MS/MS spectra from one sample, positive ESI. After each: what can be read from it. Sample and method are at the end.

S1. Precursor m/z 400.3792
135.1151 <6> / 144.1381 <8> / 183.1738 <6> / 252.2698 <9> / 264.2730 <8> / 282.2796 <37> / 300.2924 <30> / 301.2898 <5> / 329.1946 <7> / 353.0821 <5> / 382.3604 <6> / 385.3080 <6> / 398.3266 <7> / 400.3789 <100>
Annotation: Ion formula probably C24H50NO3+. It comes off at 528 s.

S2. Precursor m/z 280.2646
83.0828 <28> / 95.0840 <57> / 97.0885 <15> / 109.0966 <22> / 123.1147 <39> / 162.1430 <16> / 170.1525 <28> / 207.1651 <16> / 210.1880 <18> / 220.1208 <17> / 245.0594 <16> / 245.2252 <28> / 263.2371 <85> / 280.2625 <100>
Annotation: A weak lead: FA 18:2 amide, C18H33NO, [M+H]+. Much of the strong signal is not assigned to this ion. It comes off at 540 s.

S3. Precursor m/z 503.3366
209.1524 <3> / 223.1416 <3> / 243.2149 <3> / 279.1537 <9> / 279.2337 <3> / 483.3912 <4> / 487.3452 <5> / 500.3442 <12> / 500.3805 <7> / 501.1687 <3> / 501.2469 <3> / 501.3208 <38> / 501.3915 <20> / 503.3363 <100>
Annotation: Ion formula probably C28H48NaO6+. It comes off at 559 s.

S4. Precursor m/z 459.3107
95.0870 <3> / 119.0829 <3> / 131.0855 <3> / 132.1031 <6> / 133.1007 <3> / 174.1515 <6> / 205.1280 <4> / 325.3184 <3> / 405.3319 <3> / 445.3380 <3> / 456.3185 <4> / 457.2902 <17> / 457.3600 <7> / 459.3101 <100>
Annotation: By mass alone: 133.1007 C10H13+, 131.0855 C10H11+. It comes off at 573 s.

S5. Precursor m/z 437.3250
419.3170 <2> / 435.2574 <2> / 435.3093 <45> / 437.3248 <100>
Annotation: Unknown. It comes off at 602 s.

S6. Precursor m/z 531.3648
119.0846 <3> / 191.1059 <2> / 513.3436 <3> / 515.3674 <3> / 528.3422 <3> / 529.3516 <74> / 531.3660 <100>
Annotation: Ion formula probably C30H52NaO6+. This scan alone may not settle the call. It comes off at 612 s.

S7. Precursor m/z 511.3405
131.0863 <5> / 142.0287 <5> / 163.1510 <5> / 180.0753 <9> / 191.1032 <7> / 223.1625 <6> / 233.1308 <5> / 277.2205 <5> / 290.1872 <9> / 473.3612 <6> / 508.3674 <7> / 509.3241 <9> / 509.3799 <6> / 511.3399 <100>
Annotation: Ion formula probably C30H48NaO5+. It comes off at 613 s.

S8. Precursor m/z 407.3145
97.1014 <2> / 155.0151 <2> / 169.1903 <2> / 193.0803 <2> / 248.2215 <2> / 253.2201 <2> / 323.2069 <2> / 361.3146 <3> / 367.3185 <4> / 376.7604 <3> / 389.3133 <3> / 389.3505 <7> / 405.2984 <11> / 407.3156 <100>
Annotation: By mass alone: 97.1014 C7H13+. It comes off at 678 s.

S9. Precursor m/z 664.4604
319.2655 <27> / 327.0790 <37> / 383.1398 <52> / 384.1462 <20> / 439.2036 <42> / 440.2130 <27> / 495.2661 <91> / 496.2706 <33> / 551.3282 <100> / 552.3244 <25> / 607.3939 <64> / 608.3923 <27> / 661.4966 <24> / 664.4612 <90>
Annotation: Composition C42H64O4P+; not identified further. The selected precursor is its M+1 isotope peak. It comes off at 736 s.

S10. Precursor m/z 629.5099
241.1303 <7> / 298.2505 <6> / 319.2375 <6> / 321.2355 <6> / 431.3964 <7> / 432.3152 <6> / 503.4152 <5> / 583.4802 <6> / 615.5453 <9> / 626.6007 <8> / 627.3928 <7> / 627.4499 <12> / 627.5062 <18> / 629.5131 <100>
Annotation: Unassigned. It comes off at 861 s.

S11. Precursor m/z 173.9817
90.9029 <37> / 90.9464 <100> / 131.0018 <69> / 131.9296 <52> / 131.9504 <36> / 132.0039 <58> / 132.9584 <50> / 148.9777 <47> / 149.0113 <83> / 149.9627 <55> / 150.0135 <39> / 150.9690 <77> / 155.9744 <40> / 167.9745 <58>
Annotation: Likely inorganic or metal-containing ion. It comes off at 898 s.

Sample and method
Organism or sample type: Mus musculus
Instrument: maXis
Preparation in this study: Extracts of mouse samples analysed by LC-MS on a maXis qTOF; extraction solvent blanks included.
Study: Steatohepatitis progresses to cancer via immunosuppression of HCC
